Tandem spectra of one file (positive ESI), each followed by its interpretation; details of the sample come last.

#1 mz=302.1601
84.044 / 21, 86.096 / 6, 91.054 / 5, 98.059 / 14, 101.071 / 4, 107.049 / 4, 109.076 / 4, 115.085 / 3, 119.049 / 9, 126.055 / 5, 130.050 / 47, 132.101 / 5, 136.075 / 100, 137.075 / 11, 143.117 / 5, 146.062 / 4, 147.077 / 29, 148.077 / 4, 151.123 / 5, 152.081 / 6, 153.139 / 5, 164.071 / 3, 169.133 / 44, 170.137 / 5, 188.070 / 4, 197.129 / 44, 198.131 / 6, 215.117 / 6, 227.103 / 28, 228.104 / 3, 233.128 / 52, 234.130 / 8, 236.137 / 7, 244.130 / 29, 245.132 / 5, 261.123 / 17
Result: Fragments with one fitting formula: 86.096 C5H12N+. RT 165 s.

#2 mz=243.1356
68.009 / 4, 84.044 / 100 "C4H6NO+", 84.079 / 4 "C5H10N+", 85.051 / 7, 86.096 / 64 "C5H12N+", 87.099 / 7, 91.055 / 4 "C7H7+", 93.047 / 4, 96.044 / 4 "C5H6NO+", 96.084 / 5, 97.938 / 4, 97.995 / 5, 99.057 / 4, 103.054 / 7 "C8H7+", 110.071 / 10, 111.073 / 4, 112.076 / 4, 112.095 / 5, 114.091 / 5 "C6H12NO+", 120.082 / 15 "C8H10N+", 124.111 / 4, 129.068 / 4 "C5H9N2O2+", 130.052 / 13 "C5H8NO3+", 132.102 / 21 "C6H14NO2+", 133.106 / 5, 141.101 / 7 "C7H13N2O+", 142.000 / 8, 145.075 / 5 "C9H9N2+ (loss of C2H10O4)", 154.078 / 5, 158.062 / 5 "C10H8NO+ (loss of CH11NO3)", 172.119 / 4, 182.083 / 9 "C9H12NO3+ (loss of C2H7NO)", 185.105 / 4, 197.129 / 23 "C10H17N2O2+ (loss of CH2O2)", 228.087 / 4, 230.056 / 5
Result: Tentative composition C11H19N2O4+. Class: Carboxylic acids and derivatives. (p = 0.57). RT 175 s.
Structure candidates for C11H18N2O4 [M+H]+, most likely first: Pyroglutamylleucine, CC(C)CC(NC(=O)C1CCC(=O)N1)C(=O)O: 15%; not listed: 85%

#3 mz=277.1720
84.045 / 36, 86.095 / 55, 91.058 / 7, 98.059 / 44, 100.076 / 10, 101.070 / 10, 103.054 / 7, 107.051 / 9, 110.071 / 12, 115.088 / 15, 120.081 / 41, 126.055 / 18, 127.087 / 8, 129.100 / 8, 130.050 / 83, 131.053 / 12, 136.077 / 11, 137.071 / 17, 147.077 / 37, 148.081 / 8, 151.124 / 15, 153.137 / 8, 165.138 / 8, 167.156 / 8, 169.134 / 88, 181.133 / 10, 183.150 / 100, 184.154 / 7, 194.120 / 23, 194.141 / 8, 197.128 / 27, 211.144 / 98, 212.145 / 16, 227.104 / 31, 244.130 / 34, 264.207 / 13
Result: Fragments with one fitting formula: 167.156 C10H19N2+, 151.124 C9H15N2+, 115.088 C5H11N2O+, 101.070 C4H9N2O+, 86.095 C5H12N+, 84.045 C4H6NO+. Commonly read as 86.095 (leucine or isoleucine immonium), 84.045 (glutamate or glutamine fragment), though other structures fit. RT 180 s.

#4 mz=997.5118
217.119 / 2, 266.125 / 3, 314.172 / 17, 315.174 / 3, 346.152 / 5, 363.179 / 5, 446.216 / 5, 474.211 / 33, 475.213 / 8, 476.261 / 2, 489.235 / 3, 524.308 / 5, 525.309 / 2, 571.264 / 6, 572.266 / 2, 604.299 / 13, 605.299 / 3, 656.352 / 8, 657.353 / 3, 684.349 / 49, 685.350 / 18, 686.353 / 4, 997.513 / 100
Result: Ion C46H69N12O13+, likely [M+H]+ of C46H68N12O13; structure open. (p = 0.72). RT 181 s.
Structure candidates for C46H68N12O13 [M+H]+, most likely first: CC(C)CC(NC(=O)C1CCCN1C(=O)C(CCC(N)=O)NC(=O)C(Cc1cnc[nH]1)NC(=O)C1CCCN1C(=O)C1CCC(=O)N1)C(=O)N1CCCC1C(=O)N1CCCC1C(=O)NC(C(=O)O)C(C)O (in silico): 8%; CCC(C)C(NC(=O)C1CCCN1C(=O)C(CCC(N)=O)NC(=O)C(Cc1cnc[nH]1)NC(=O)C1CCCN1C(=O)C1CCC(=O)N1)C(=O)N1CCCC1C(=O)N1CCCC1C(=O)NC(C(=O)O)C(C)O (in silico): 3%; not listed: 89%

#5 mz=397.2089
84.044 / 27 "C4H6NO+", 86.097 / 36 "C5H12N+", 96.043 / 18, 110.071 / 70 "C5H8N3+", 116.070 / 53 "C5H10NO2+", 120.082 / 32 "C8H10N+", 129.104 / 48 "C6H13N2O+", 136.075 / 30 "C8H10NO+", 141.066 / 21 "C6H9N2O2+", 141.103 / 33 "C7H13N2O+", 143.120 / 20 "C7H15N2O+", 147.112 / 24 "C6H15N2O2+", 156.079 / 19 "C11H10N+", 157.133 / 90 "C8H17N2O+", 167.084 / 29 "C13H11+", 169.061 / 39 "C7H9N2O3+", 169.095 / 31, 169.132 / 18 "C9H17N2O+", 183.078 / 30 "C8H11N2O3+", 183.149 / 92 "C10H19N2O+", 185.129 / 66 "C9H17N2O2+", 199.107 / 20 "C9H15N2O3+", 201.124 / 67 "C9H17N2O3+", 209.138 / 21, 211.145 / 45 "C11H19N2O2+", 212.102 / 50 "C9H14N3O3+", 215.139 / 99 "C10H19N2O3+", 217.136 / 23 "C13H17N2O+", 226.158 / 25 "C16H20N+", 227.103 / 32 "C10H15N2O4+", 229.155 / 100 "C11H21N2O3+", 235.117 / 18, 266.113 / 28 "C12H16N3O4+", 286.176 / 29 "C13H24N3O4+", 290.163 / 18, 325.186 / 18 "C15H25N4O4+ (loss of C3H4O2)"
Result: Ion C18H29N4O6+, likely [M+H]+ of C18H28N4O6; structure open. This scan alone may not settle the call. (p = 0.81). RT 185 s.

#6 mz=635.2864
147.077 / 9 "C5H11N2O3+", 157.096 / 4 "C7H13N2O2+", 185.093 / 7 "C8H13N2O3+", 195.114 / 6 "C10H15N2O2+", 203.118 / 7 "C12H15N2O+", 217.082 / 6, 226.120 / 6, 243.135 / 3, 244.130 / 49 "C10H18N3O4+", 245.132 / 7, 253.118 / 3, 267.116 / 11, 284.124 / 4, 295.111 / 6, 328.166 / 8, 341.183 / 100, 342.185 / 17, 343.185 / 3, 350.172 / 11, 392.165 / 9, 415.219 / 7, 472.241 / 6
Result: Ion C29H43N6O8S+, likely [M+H]+ of C29H42N6O8S; structure open. (p = 0.76). RT 186 s.
Structure candidates for C29H42N6O8S [M+H]+, most likely first: CS(=O)CCC(N)C(=O)NC(Cc1ccccc1)C(=O)N1CCCC1C(=O)N1CCCC1C(=O)NC(CCC(N)=O)C(=O)O (in silico): 10%; not listed: 90%

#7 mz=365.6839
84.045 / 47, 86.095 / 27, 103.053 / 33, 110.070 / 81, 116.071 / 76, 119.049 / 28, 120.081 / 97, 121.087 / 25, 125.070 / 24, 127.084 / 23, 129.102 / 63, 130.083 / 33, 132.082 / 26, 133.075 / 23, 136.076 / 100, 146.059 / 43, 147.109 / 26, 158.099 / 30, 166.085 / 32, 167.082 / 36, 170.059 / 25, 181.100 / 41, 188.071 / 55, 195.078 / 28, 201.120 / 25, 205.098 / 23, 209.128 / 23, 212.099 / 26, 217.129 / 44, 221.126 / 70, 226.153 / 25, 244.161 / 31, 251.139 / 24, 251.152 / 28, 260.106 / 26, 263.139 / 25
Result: Fragments with one fitting formula: 116.071 C5H10NO2+, 86.095 C5H12N+, 84.045 C4H6NO+. Commonly read as 86.095 (leucine or isoleucine immonium), 84.045 (glutamate or glutamine fragment), though other structures fit. RT 187 s.

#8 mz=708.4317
169.135 / 13 "C9H17N2O+", 171.113 / 11 "C8H15N2O2+", 183.149 / 12 "C10H19N2O+", 197.129 / 27 "C10H17N2O2+", 199.108 / 19 "C9H15N2O3+", 211.144 / 12 "C11H19N2O2+", 212.104 / 9 "C9H14N3O3+", 213.124 / 89 "C10H17N2O3+", 214.126 / 11, 217.118 / 14, 226.121 / 12, 229.155 / 47 "C11H21N2O3+", 244.129 / 16, 280.166 / 9 "C14H22N3O3+", 284.125 / 17, 296.198 / 19, 298.178 / 80, 299.182 / 9, 312.191 / 17, 314.173 / 14, 325.188 / 10, 331.161 / 19, 369.250 / 19, 395.266 / 11, 397.246 / 90, 398.249 / 21, 428.215 / 100, 429.216 / 22, 440.252 / 9, 468.319 / 14, 478.304 / 9, 496.315 / 75, 497.318 / 26, 553.337 / 17, 643.330 / 11, 708.430 / 18 "C34H58N7O9+ precursor"
Result: Likely CC(C)C(NC(=O)C(NC(=O)C1CCCN1C(=O)C(N)C(C)O)C(C)C)C(=O)NC(C(=O)N1CCCC1C(=O)N1CCCC1C(=O)O)C(C)C or a close isomer (C34H57N7O9, [M+H]+). Class: Polypeptides. This scan alone may not settle the call. (p = 0.75). RT 194 s.
Structure candidates for C34H57N7O9 [M+H]+, most likely first: CC(C)C(NC(=O)C(NC(=O)C1CCCN1C(=O)C(N)C(C)O)C(C)C)C(=O)NC(C(=O)N1CCCC1C(=O)N1CCCC1C(=O)O)C(C)C: 75%; not listed: 25%

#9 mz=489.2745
86.097 / 7 "C5H12N+", 98.060 / 6 "C5H8NO+", 110.072 / 5 "C5H8N3+", 116.071 / 26 "C5H10NO2+", 120.082 / 19 "C8H10N+", 126.056 / 7 "C6H8NO2+", 129.103 / 7 "C6H13N2O+", 136.076 / 70 "C8H10NO+", 137.080 / 6, 155.081 / 5 "C7H11N2O2+", 166.088 / 5 "C9H12NO2+", 181.099 / 5 "C9H13N2O2+", 183.150 / 61 "C10H19N2O+", 184.153 / 8, 197.130 / 5 "C10H17N2O2+", 201.124 / 7 "C9H17N2O3+", 211.146 / 62, 212.149 / 7, 217.135 / 21 "C13H17N2O+", 229.156 / 32, 233.130 / 94, 234.133 / 15, 244.130 / 17 "C10H18N3O4+", 244.166 / 5 "C11H22N3O3+", 245.130 / 100, 246.133 / 16, 261.125 / 43, 262.128 / 11, 263.141 / 38, 264.142 / 6, 279.135 / 31, 280.139 / 9, 341.184 / 6, 374.210 / 14 "C20H28N3O4+", 376.188 / 14, 489.273 / 14 "C25H37N4O6+ precursor"
Result: Tentatively CC(C)CC(N)C(=O)N1CCCC1C(=O)NC(Cc1ccc(O)cc1)C(=O)N1CCCC1C(=O)O or a related isomer (C25H36N4O6, [M+H]+). Class: Polypeptides. (p = 0.52). RT 195 s.
Structure candidates for C25H36N4O6 [M+H]+, most likely first: CC(C)CC(N)C(=O)N1CCCC1C(=O)NC(Cc1ccc(O)cc1)C(=O)N1CCCC1C(=O)O: 18%; CCC(C)C(N)C(=O)N1CCCC1C(=O)NC(Cc1ccc(O)cc1)C(=O)N1CCCC1C(=O)O (in silico): 4%; not listed: 78%

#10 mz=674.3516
120.081 / 31 "C8H10N+", 129.103 / 7 "C6H13N2O+", 183.150 / 8 "C10H19N2O+", 195.112 / 10 "C10H15N2O2+", 198.123 / 17 "C9H16N3O2+", 211.144 / 10 "C11H19N2O2+", 215.140 / 10 "C10H19N2O3+", 217.134 / 74 "C13H17N2O+", 218.136 / 10, 226.119 / 42 "C10H16N3O3+", 229.155 / 13 "C11H21N2O3+", 230.159 / 8 "C9H20N5O2+", 239.113 / 7, 244.130 / 12, 245.128 / 64 "C14H17N2O2+", 246.132 / 11, 279.136 / 7, 313.151 / 10, 314.173 / 6, 316.152 / 6, 323.171 / 11, 326.204 / 9, 352.196 / 11, 410.203 / 6, 412.217 / 6, 413.204 / 9, 428.212 / 6, 430.232 / 43, 431.231 / 10, 433.206 / 9, 442.249 / 6, 470.238 / 10, 527.283 / 100, 528.285 / 33, 557.275 / 7, 674.351 / 74 "C32H48N7O9+ precursor"
Result: Likely CC(C)C(NC(=O)C(CO)NC(=O)C(CCC(N)=O)NC(=O)C1CCCN1C(=O)C1CCCN1C(=O)C(N)Cc1ccccc1)C(=O)O or a close isomer (C32H47N7O9, [M+H]+). Class: Polypeptides. (p = 0.73). RT 204 s.
Structure candidates for C32H47N7O9 [M+H]+, most likely first: CC(C)C(NC(=O)C(CO)NC(=O)C(CCC(N)=O)NC(=O)C1CCCN1C(=O)C1CCCN1C(=O)C(N)Cc1ccccc1)C(=O)O: 73%; not listed: 27%

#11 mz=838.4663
155.082 / 12 "C7H11N2O2+", 183.151 / 14 "C10H19N2O+", 211.145 / 3, 217.135 / 8 "C13H17N2O+", 230.115 / 37, 231.119 / 4, 240.171 / 3, 245.130 / 12, 252.136 / 11, 337.226 / 52, 338.228 / 10, 365.221 / 67, 366.223 / 12, 399.204 / 5, 440.252 / 6, 462.273 / 4, 512.289 / 6, 577.302 / 7, 581.351 / 9, 594.328 / 100, 595.331 / 32, 596.333 / 6, 609.343 / 25, 610.345 / 10, 741.395 / 6, 821.425 / 4
Result: Ion C38H64N9O12+, likely [M+H]+ of C38H63N9O12; structure open. Class: Polypeptides. This scan alone may not settle the call. (p = 0.88). RT 208 s.
Structure candidates for C38H63N9O12 [M+H]+, most likely first: CC(C)CC(NC(=O)C(NC(=O)C1CCCN1C(=O)C(CCC(=O)O)NC(=O)C(N)CCC(N)=O)C(C)C)C(=O)NCC(=O)N1CCCC1C(=O)NC(C(=O)O)C(C)C: 10%; not listed: 90%

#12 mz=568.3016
84.045 / 4 "C4H6NO+", 120.081 / 4 "C8H10N+", 129.104 / 5 "C6H13N2O+", 133.060 / 4 "C4H9N2O3+", 136.077 / 8 "C8H10NO+", 167.084 / 5 "C8H11N2O2+", 169.135 / 100 "C9H17N2O+", 170.138 / 9, 183.150 / 13 "C10H19N2O+", 195.078 / 4, 197.130 / 40 "C10H17N2O2+", 198.132 / 7, 211.145 / 7 "C11H19N2O2+", 213.089 / 13, 215.142 / 7, 217.135 / 4 "C13H17N2O+", 226.120 / 18 "C10H16N3O3+", 229.156 / 10 "C11H21N2O3+", 230.115 / 38 "C9H16N3O4+", 231.117 / 4, 231.172 / 9 "C11H23N2O3+", 241.085 / 13, 244.132 / 5, 255.100 / 9, 292.132 / 6, 326.210 / 4, 328.225 / 27, 329.229 / 8, 337.226 / 4, 338.137 / 30 "C15H20N3O6+", 339.141 / 6, 339.203 / 13, 359.195 / 6, 409.210 / 13, 437.206 / 6, 468.248 / 6 "C21H34N5O7+"
Result: Ion C26H42N5O9+, likely [M+H]+ of C26H41N5O9; structure open. This scan alone may not settle the call. (p = 0.71). RT 210 s.

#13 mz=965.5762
183.152 / 9, 211.146 / 11, 212.149 / 2, 215.140 / 10 "C10H19N2O3+", 230.116 / 3, 308.200 / 9, 309.203 / 2, 316.191 / 3, 391.236 / 2, 393.292 / 2, 409.248 / 4, 421.285 / 4, 440.252 / 2, 522.333 / 5, 537.307 / 4, 541.302 / 3, 545.299 / 2, 620.345 / 3, 638.355 / 5, 639.361 / 2, 650.393 / 9, 651.395 / 4, 659.345 / 3, 707.416 / 2, 723.445 / 3, 733.432 / 7, 734.431 / 4, 751.442 / 24, 752.446 / 10, 753.447 / 3, 755.435 / 3, 852.491 / 10, 853.492 / 5, 854.492 / 2, 947.565 / 2 "C45H75N10O12+ (loss of H2O)", 965.576 / 100 "C45H77N10O13+ precursor"
Result: Ion C45H77N10O13+, likely [M+H]+ of C45H76N10O13; structure open. Class: Polypeptides. (p = 0.85). RT 212 s.
Structure candidates for C45H76N10O13 [M+H]+, most likely first: CCC(C)C(N)C(=O)N1CCCC1C(=O)N1CCCC1C(=O)NC(CC(C)C)C(=O)NC(C(=O)NC(CCC(N)=O)C(=O)NC(C(=O)N1CCCC1C(=O)NC(C(=O)O)C(C)C)C(C)O)C(C)O: 51%; not listed: 49%

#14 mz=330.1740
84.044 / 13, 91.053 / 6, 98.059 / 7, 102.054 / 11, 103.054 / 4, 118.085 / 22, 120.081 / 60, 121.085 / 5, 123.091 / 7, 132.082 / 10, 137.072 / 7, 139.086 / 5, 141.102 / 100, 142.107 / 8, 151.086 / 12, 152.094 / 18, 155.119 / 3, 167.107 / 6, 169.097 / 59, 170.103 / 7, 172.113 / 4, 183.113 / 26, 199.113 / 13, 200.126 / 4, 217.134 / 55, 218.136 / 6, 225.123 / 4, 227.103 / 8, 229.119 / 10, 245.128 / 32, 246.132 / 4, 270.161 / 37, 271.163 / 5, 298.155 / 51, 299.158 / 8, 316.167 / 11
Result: Fragments with one fitting formula: 118.085 C5H12NO2+, 102.054 C4H8NO2+. RT 214 s.

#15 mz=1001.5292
136.077 / 16 "C8H10NO+", 155.078 / 13, 169.132 / 22, 181.095 / 15, 197.130 / 40 "C10H17N2O2+", 215.141 / 21, 229.155 / 36 "C11H21N2O3+", 230.115 / 20, 244.130 / 15, 245.127 / 25, 258.112 / 13, 272.159 / 13, 292.129 / 31, 310.212 / 30, 326.173 / 24, 326.208 / 43, 341.183 / 13, 360.193 / 44, 385.241 / 23, 397.203 / 13, 409.207 / 14, 421.170 / 44, 428.213 / 31, 440.249 / 15, 518.224 / 15, 581.364 / 84, 582.369 / 20, 589.299 / 16, 617.295 / 49, 618.292 / 13, 710.405 / 25, 730.378 / 50, 731.379 / 28, 787.399 / 55, 788.398 / 24, 1001.530 / 100 "C47H73N10O14+ precursor"
Result: Tentatively CC(C)CC(NC(=O)C(NC(=O)C1CCCN1C(=O)C(CCC(=O)O)NC(=O)C(CCC(N)=O)NC(=O)C(N)Cc1ccc(O)cc1)C(C)C)C(=O)NCC(=O)N1CCCC1C(=O)NC(C(=O)O)C(C)C or a related isomer (C47H72N10O14, [M+H]+). (p = 0.51). RT 218 s.
Structure candidates for C47H72N10O14 [M+H]+, most likely first: CC(C)CC(NC(=O)C(NC(=O)C1CCCN1C(=O)C(CCC(=O)O)NC(=O)C(CCC(N)=O)NC(=O)C(N)Cc1ccc(O)cc1)C(C)C)C(=O)NCC(=O)N1CCCC1C(=O)NC(C(=O)O)C(C)C: 43%; not listed: 57%

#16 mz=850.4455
132.080 / 10 "C9H10N+", 167.082 / 4 "C8H11N2O2+", 183.149 / 5 "C10H19N2O+", 201.139 / 36 "C13H17N2+", 202.142 / 5, 217.133 / 5 "C13H17N2O+", 229.134 / 32, 230.114 / 47, 231.117 / 6, 244.129 / 4, 245.128 / 5, 257.129 / 79, 258.132 / 15, 264.135 / 7 "C13H18N3O3+", 349.223 / 18, 350.227 / 4, 354.180 / 4, 360.190 / 8, 377.217 / 13, 378.221 / 3, 383.227 / 5, 411.202 / 34, 412.205 / 8, 440.251 / 7, 496.292 / 3, 508.254 / 6, 524.288 / 5, 593.344 / 29, 594.347 / 12, 606.325 / 7, 621.338 / 58, 622.342 / 23, 623.346 / 4, 627.346 / 4, 833.416 / 5 "C42H57N8O10+ (loss of NH3)", 850.445 / 100 "C42H60N9O10+ precursor"
Result: Tentative composition C42H60N9O10+. (p = 0.59). RT 220 s.

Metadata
Source given for the study: environmental samples
Instrument: maXis
Preparation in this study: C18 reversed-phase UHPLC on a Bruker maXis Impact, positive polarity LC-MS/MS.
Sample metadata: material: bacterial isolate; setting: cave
Dataset: Cave Bacteria Metabolic Profiling
Keywords: Cave Bacteria
